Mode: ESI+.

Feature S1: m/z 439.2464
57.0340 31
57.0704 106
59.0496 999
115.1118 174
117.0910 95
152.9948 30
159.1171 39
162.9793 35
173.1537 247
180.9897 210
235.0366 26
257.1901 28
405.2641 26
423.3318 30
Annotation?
Likely formula C20H39O8P ([M+H]+, ion C20H40O8P+). This scan alone may not settle the call. (p = 0.73). Observed at 240 s.
Peak formulas, by exact mass: m/z 57.0704 C4H9+; m/z 59.0496 C3H7O+; m/z 115.1118 C7H15O+; m/z 117.0910 C6H13O2+; m/z 173.1537 C10H21O2+; m/z 180.9897 C4H6O6P+

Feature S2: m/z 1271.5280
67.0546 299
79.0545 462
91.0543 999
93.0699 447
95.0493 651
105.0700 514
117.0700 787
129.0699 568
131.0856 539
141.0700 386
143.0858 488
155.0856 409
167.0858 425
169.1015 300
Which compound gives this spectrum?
Fragments with one fitting formula: 169.1015 C13H13+, 155.0856 C12H11+, 143.0858 C11H11+, 141.0700 C11H9+, 131.0856 C10H11+, 129.0699 C10H9+, 117.0700 C9H9+, 105.0700 C8H9+, 93.0699 C7H9+, 91.0543 C7H7+, 79.0545 C6H7+, 67.0546 C5H7+. Often a marker: 91.0543 (benzyl or tropylium); isomers are possible. Observed at 238 s.

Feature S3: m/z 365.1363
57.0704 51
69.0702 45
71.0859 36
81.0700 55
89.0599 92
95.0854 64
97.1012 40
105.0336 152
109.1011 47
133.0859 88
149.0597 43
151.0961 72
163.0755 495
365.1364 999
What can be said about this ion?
Likely Di(propylene glycol) dibenzoate, CC(COCC(C)OC(=O)c1ccccc1)OC(=O)c1ccccc1 or a close isomer (C20H22O5, [M+Na]+). This ion alone may not settle the call. (p = 0.74). Observed at 244 s.
Peak formulas, by exact mass: m/z 57.0704 C4H9+; m/z 69.0702 C5H9+; m/z 71.0859 C5H11+; m/z 81.0700 C6H9+; m/z 95.0854 C7H11+; m/z 97.1012 C7H13+; m/z 105.0336 C7H5O+; m/z 109.1011 C8H13+; m/z 149.0597 C9H9O2+; m/z 151.0961 C6H15O4+; m/z 163.0755 C10H11O2+; m/z 365.1364 C20H22NaO5+ precursor

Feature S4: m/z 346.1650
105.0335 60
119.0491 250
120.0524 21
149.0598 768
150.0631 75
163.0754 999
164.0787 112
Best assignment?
[M+NH4]+ of C19H20O5; a weak lead is 2-(2-benzoyloxyethoxy)ethyl 4-methylbenzoate, Cc1ccc(C(=O)OCCOCCOC(=O)c2ccccc2)cc1 or something close to it. Class: Benzene and substituted derivatives. (p = 0.51). Observed at 245 s.
Structure candidates for C19H20O5 [M+NH4]+, most likely first: 2-(2-benzoyloxyethoxy)ethyl 4-methylbenzoate, Cc1ccc(C(=O)OCCOCCOC(=O)c2ccccc2)cc1: 0.39; Cc1cccc(C(=O)OCCOCCOC(=O)c2ccccc2)c1 (in silico): 0.04; not listed: 0.57
Peak formulas, by exact mass: m/z 105.0335 C7H5O+; m/z 119.0491 C8H7O+; m/z 149.0598 C9H9O2+; m/z 163.0754 C10H11O2+

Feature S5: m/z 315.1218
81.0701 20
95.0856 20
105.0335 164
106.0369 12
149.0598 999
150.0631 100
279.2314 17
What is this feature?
[M+H]+ of C18H18O5, probably Diethylene glycol dibenzoate, O=C(OCCOCCOC(=O)c1ccccc1)c1ccccc1. (p = 0.84). Observed at 243 s.
Structure candidates for C18H18O5 [M+H]+, most likely first: Diethylene glycol dibenzoate, O=C(OCCOCCOC(=O)c1ccccc1)c1ccccc1: 0.84; not listed: 0.16
Peak formulas, by exact mass: m/z 105.0335 C7H5O+ benzoyl; m/z 149.0598 C9H9O2+

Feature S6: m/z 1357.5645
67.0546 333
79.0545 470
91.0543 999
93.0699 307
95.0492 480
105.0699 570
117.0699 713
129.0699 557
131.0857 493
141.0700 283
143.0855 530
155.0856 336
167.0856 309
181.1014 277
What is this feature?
Fragments with one fitting formula: 155.0856 C12H11+, 143.0855 C11H11+, 141.0700 C11H9+, 131.0857 C10H11+, 129.0699 C10H9+, 117.0699 C9H9+, 105.0699 C8H9+, 93.0699 C7H9+, 91.0543 C7H7+, 79.0545 C6H7+, 67.0546 C5H7+. Often a marker: 91.0543 (benzyl or tropylium); isomers are possible. Observed at 243 s.

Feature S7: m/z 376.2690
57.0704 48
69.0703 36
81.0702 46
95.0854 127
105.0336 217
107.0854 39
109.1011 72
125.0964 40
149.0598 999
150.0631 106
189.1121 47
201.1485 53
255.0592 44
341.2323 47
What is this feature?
Likely formula C19H34O6 ([M+NH4]+, ion C19H38NO6+). (p = 0.78). Observed at 238 s.
Peak formulas, by exact mass: m/z 57.0704 C4H9+; m/z 81.0702 C6H9+; m/z 95.0854 C7H11+; m/z 105.0336 C7H5O+; m/z 109.1011 C8H13+; m/z 125.0964 C8H13O+; m/z 149.0598 C9H9O2+; m/z 189.1121 C9H17O4+; m/z 201.1485 C11H21O3+; m/z 341.2323 C19H33O5+ loss of H2O + NH3

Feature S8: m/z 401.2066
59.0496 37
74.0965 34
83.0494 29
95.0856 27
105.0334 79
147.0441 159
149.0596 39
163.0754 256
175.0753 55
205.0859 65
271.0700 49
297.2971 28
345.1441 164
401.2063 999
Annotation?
Mass differences fit C4H8 to 345.1441. Fragments with one fitting formula: 95.0856 C7H11+, 74.0965 C4H12N+, 59.0496 C3H7O+. Formula candidates: C22H29N2O5+, score 0.38. Observed at 243 s.

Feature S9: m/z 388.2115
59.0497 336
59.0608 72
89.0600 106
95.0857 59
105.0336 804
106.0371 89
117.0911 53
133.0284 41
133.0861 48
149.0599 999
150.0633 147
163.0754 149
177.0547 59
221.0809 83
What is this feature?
Composition C22H30NO5+; not identified further. This scan alone may not settle the call. (p = 0.93). Observed at 244 s.
Peak formulas, by exact mass: m/z 59.0497 C3H7O+; m/z 95.0857 C7H11+; m/z 105.0336 C7H5O+; m/z 117.0911 C6H13O2+; m/z 133.0284 C8H5O2+; m/z 149.0599 C9H9O2+; m/z 163.0754 C10H11O2+; m/z 177.0547 C10H9O3+; m/z 221.0809 C12H13O4+

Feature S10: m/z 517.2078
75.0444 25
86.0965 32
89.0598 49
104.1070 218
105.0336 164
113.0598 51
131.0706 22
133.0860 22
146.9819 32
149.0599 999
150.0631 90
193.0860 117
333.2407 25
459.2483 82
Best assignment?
Best ion formula, uncertain: C27H33O10+. (p = 0.64). Observed at 246 s.
Structure candidates for C27H32O10 [M+H]+, most likely first: O=C(CCCC(=O)OCCOCCOC(=O)c1ccccc1)OCCOCCOC(=O)c1ccccc1 (in silico): 0.11; not listed: 0.89
Peak formulas, by exact mass: m/z 89.0598 C4H9O2+; m/z 105.0336 C7H5O+; m/z 113.0598 C6H9O2+; m/z 149.0599 C9H9O2+; m/z 193.0860 C11H13O3+

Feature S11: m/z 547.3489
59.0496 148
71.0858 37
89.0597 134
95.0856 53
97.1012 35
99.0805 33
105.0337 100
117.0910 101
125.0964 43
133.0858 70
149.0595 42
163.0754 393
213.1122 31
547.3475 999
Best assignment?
Best ion formula, uncertain: C26H52NaO10+. This ion alone may not settle the call. (p = 0.62). Observed at 239 s.
Peak formulas, by exact mass: m/z 59.0496 C3H7O+; m/z 71.0858 C5H11+; m/z 89.0597 C4H9O2+; m/z 95.0856 C7H11+; m/z 97.1012 C7H13+; m/z 99.0805 C6H11O+; m/z 105.0337 C7H5O+; m/z 117.0910 C6H13O2+; m/z 125.0964 C8H13O+; m/z 133.0858 C6H13O3+; m/z 149.0595 C9H9O2+; m/z 163.0754 C10H11O2+; m/z 213.1122 C11H17O4+; m/z 547.3475 C26H52NaO10+ precursor

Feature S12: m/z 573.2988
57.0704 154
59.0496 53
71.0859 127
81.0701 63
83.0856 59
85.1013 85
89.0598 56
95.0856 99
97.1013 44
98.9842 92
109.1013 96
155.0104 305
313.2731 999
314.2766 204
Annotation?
Probably LPI 16:0, C25H49O12P, as [M+H]+. (p = 0.77). Observed at 243 s.
Peak formulas, by exact mass: m/z 57.0704 C4H9+; m/z 59.0496 C3H7O+; m/z 71.0859 C5H11+; m/z 81.0701 C6H9+; m/z 83.0856 C6H11+; m/z 85.1013 C6H13+; m/z 89.0598 C4H9O2+; m/z 95.0856 C7H11+; m/z 97.1013 C7H13+; m/z 98.9842 H4O4P+; m/z 109.1013 C8H13+; m/z 155.0104 C3H8O5P+; m/z 313.2731 C19H37O3+

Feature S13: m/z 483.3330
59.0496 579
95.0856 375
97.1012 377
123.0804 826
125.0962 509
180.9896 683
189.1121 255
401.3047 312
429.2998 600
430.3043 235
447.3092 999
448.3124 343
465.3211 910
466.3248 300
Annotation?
Best ion formula, uncertain: C27H47O7+. This scan alone may not settle the call. (p = 0.83). Observed at 239 s.
Peak formulas, by exact mass: m/z 59.0496 C3H7O+; m/z 95.0856 C7H11+; m/z 97.1012 C7H13+; m/z 123.0804 C8H11O+; m/z 125.0962 C8H13O+; m/z 189.1121 C9H17O4+; m/z 401.3047 C26H41O3+ loss of CH6O4; m/z 429.2998 C27H41O4+ loss of 3 H2O; m/z 447.3092 C27H43O5+ loss of 2 H2O; m/z 465.3211 C27H45O6+ loss of H2O

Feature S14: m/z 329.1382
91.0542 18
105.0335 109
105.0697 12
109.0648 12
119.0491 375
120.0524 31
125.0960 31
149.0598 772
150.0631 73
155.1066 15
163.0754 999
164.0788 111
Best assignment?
Tentatively 2-(2-benzoyloxyethoxy)ethyl 4-methylbenzoate, Cc1ccc(C(=O)OCCOCCOC(=O)c2ccccc2)cc1 (C19H20O5, [M+H]+). Class: Benzene and substituted derivatives. (p = 0.62). Observed at 245 s.
Structure candidates for C19H20O5 [M+H]+, most likely first: 2-(2-benzoyloxyethoxy)ethyl 4-methylbenzoate, Cc1ccc(C(=O)OCCOCCOC(=O)c2ccccc2)cc1: 0.62; not listed: 0.38
Peak formulas, by exact mass: m/z 105.0335 C7H5O+; m/z 119.0491 C8H7O+; m/z 149.0598 C9H9O2+; m/z 163.0754 C10H11O2+

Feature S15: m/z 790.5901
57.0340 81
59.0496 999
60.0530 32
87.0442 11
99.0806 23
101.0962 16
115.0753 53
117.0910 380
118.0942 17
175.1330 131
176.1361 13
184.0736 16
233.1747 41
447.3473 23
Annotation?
[M+NH4]+ of C39H80O14, probably CC(O)COC(C)COC(C)COC(C)COC(C)COC(C)COC(C)COC(C)COC(C)COC(C)COC(C)COC(C)COC(C)CO. Class: Organooxygen compounds. (p = 0.77). Observed at 244 s.
Structure candidates for C39H80O14 [M+NH4]+, most likely first: CC(O)COC(C)COC(C)COC(C)COC(C)COC(C)COC(C)COC(C)COC(C)COC(C)COC(C)COC(C)COC(C)CO: 0.77; not listed: 0.23
Peak formulas, by exact mass: m/z 57.0340 C3H5O+; m/z 59.0496 C3H7O+; m/z 115.0753 C6H11O2+; m/z 117.0910 C6H13O2+; m/z 175.1330 C9H19O3+; m/z 233.1747 C12H25O4+

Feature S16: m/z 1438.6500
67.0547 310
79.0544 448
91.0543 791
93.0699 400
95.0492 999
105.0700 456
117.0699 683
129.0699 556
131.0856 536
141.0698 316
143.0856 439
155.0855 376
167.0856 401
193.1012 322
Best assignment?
Fragments with one fitting formula: 155.0855 C12H11+, 143.0856 C11H11+, 141.0698 C11H9+, 131.0856 C10H11+, 129.0699 C10H9+, 117.0699 C9H9+, 105.0700 C8H9+, 93.0699 C7H9+, 91.0543 C7H7+, 79.0544 C6H7+, 67.0547 C5H7+. Often a marker: 91.0543 (benzyl or tropylium); isomers are possible. Observed at 245 s.

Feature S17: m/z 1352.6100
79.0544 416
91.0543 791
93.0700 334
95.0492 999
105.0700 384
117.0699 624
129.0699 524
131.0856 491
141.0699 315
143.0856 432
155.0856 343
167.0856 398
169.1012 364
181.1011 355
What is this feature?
Fragments with one fitting formula: 169.1012 C13H13+, 155.0856 C12H11+, 143.0856 C11H11+, 141.0699 C11H9+, 131.0856 C10H11+, 129.0699 C10H9+, 117.0699 C9H9+, 105.0700 C8H9+, 93.0700 C7H9+, 91.0543 C7H7+, 79.0544 C6H7+. Often a marker: 91.0543 (benzyl or tropylium); isomers are possible. Observed at 242 s.

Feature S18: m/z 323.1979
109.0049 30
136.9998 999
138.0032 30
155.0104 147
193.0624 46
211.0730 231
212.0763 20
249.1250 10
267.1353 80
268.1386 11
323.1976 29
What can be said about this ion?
[M+H]+ of C15H31O5P, probably butyl 3-dibutoxyphosphorylpropanoate, CCCCOC(=O)CCP(=O)(OCCCC)OCCCC. Class: Organic phosphonic acids and derivatives. (p = 0.73). Observed at 247 s.
Structure candidates for C15H31O5P [M+H]+, most likely first: butyl 3-dibutoxyphosphorylpropanoate, CCCCOC(=O)CCP(=O)(OCCCC)OCCCC: 0.73; not listed: 0.27
Peak formulas, by exact mass: m/z 136.9998 C3H6O4P+; m/z 155.0104 C3H8O5P+; m/z 193.0624 C7H14O4P+; m/z 211.0730 C7H16O5P+; m/z 267.1353 C11H24O5P+ loss of C4H8; m/z 323.1976 C15H32O5P+ precursor

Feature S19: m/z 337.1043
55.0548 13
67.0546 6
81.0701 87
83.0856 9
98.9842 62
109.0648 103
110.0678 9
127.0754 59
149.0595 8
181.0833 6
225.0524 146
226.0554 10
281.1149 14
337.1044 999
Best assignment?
Best ion formula, uncertain: C18H18NaO5+. (p = 0.51). Observed at 242 s.
Peak formulas, by exact mass: m/z 55.0548 C4H7+; m/z 67.0546 C5H7+; m/z 81.0701 C6H9+; m/z 83.0856 C6H11+; m/z 109.0648 C7H9O+; m/z 127.0754 C7H11O2+; m/z 149.0595 C9H9O2+; m/z 225.0524 C12H10NaO3+; m/z 281.1149 C16H18NaO3+ loss of C2O2; m/z 337.1044 C18H18NaO5+ precursor

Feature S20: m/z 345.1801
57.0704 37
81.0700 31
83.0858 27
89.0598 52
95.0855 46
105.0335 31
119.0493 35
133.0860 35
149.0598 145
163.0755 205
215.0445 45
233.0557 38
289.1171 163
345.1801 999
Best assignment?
Mass differences fit C4H8 to 289.1171. Fragments with one fitting formula: 95.0855 C7H11+, 89.0598 C4H9O2+, 83.0858 C6H11+, 81.0700 C6H9+, 57.0704 C4H9+. Often a marker: 89.0598 (polyethylene glycol unit); isomers are possible. Formula candidates: C19H25N2O4+, score 0.40. Observed at 247 s.

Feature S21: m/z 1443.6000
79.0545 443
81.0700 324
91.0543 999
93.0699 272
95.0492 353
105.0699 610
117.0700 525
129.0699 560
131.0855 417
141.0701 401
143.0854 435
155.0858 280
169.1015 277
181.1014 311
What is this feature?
Fragments with one fitting formula: 169.1015 C13H13+, 155.0858 C12H11+, 143.0854 C11H11+, 141.0701 C11H9+, 131.0855 C10H11+, 129.0699 C10H9+, 117.0700 C9H9+, 105.0699 C8H9+, 93.0699 C7H9+, 91.0543 C7H7+, 81.0700 C6H9+, 79.0545 C6H7+. Often a marker: 91.0543 (benzyl or tropylium); isomers are possible. Observed at 247 s.

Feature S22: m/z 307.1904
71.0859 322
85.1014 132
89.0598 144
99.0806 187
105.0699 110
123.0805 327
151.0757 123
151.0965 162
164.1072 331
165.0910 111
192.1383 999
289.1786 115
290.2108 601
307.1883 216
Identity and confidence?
Composition C18H27O4+; not identified further. This scan alone may not settle the call. (p = 0.91). Observed at 240 s.
Peak formulas, by exact mass: m/z 71.0859 C5H11+; m/z 85.1014 C6H13+; m/z 99.0806 C6H11O+; m/z 105.0699 C8H9+; m/z 123.0805 C8H11O+; m/z 151.0757 C9H11O2+; m/z 151.0965 C6H15O4+; m/z 165.0910 C10H13O2+; m/z 289.1786 C18H25O3+ loss of H2O; m/z 307.1883 C18H27O4+ precursor

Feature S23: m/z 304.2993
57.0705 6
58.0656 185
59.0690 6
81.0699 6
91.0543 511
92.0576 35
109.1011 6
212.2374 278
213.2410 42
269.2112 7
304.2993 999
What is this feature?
[M]+ of C21H38N; a weak lead is Benzododecinium, CCCCCCCCCCCC[N+](C)(C)Cc1ccccc1 or something close to it. Class: Benzene and substituted derivatives. (p = 0.54). Observed at 243 s.
Structure candidates for C21H38N [M]+, most likely first: Benzododecinium, CCCCCCCCCCCC[N+](C)(C)Cc1ccccc1: 0.54; not listed: 0.46
Peak formulas, by exact mass: m/z 58.0656 C3H8N+; m/z 91.0543 C7H7+; m/z 212.2374 C14H30N+ loss of C7H8; m/z 304.2993 C21H38N+ precursor

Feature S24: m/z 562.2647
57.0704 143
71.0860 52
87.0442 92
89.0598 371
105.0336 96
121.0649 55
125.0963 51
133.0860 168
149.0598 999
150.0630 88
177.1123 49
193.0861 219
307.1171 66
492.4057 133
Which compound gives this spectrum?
Best ion formula, uncertain: C29H40NO10+. (p = 0.57). Observed at 246 s.
Peak formulas, by exact mass: m/z 57.0704 C4H9+; m/z 71.0860 C5H11+; m/z 87.0442 C4H7O2+; m/z 89.0598 C4H9O2+; m/z 105.0336 C7H5O+; m/z 121.0649 C8H9O+; m/z 125.0963 C8H13O+; m/z 133.0860 C6H13O3+; m/z 149.0598 C9H9O2+; m/z 177.1123 C8H17O4+; m/z 193.0861 C11H13O3+; m/z 307.1171 C16H19O6+

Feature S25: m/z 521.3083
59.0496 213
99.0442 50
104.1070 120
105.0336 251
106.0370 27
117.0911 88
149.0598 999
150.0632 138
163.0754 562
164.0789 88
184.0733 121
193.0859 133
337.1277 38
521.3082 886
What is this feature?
Fragments with one fitting formula: 104.1070 C5H14NO+, 59.0496 C3H7O+. Observed at 238 s.

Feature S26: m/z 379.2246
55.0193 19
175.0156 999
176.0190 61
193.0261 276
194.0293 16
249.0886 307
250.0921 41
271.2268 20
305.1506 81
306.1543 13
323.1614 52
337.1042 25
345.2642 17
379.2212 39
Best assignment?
Formula candidates: C18H36O6P+, score 0.60. If right, neutral C18H35O6P, [M+H]+. Under C18H36O6P+: assigned ions: 323.1614 C14H28O6P+, 305.1506 C14H26O5P+, 249.0886 C10H18O5P+, 193.0261 C6H10O5P+, 175.0156 C6H8O4P+. Observed at 242 s.

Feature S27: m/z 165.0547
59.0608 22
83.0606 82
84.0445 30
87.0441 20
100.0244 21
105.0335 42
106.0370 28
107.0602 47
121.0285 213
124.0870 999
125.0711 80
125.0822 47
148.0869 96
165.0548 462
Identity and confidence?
Best ion formula, uncertain: C9H9O3+. Much of the strong signal is not assigned to this ion. Observed at 239 s.

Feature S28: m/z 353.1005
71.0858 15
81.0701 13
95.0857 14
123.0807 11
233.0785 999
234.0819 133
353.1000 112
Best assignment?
Best ion formula, uncertain: C18H18NaO6+. (p = 0.65). Observed at 239 s.
Peak formulas, by exact mass: m/z 233.0785 C11H14NaO4+; m/z 353.1000 C18H18NaO6+ precursor

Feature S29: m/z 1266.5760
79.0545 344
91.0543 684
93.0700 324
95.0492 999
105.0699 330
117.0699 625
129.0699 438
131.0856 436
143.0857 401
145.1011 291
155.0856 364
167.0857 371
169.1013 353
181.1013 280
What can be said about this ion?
Fragments with one fitting formula: 169.1013 C13H13+, 155.0856 C12H11+, 145.1011 C11H13+, 143.0857 C11H11+, 131.0856 C10H11+, 129.0699 C10H9+, 117.0699 C9H9+, 105.0699 C8H9+, 93.0700 C7H9+, 91.0543 C7H7+, 79.0545 C6H7+. Often a marker: 91.0543 (benzyl or tropylium); isomers are possible. Observed at 238 s.

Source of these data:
Organism: Homo sapiens
Acquired on: Q Exactive
Time: day 7
Extract: ethanol-water (9:1)
Material: feces
Method: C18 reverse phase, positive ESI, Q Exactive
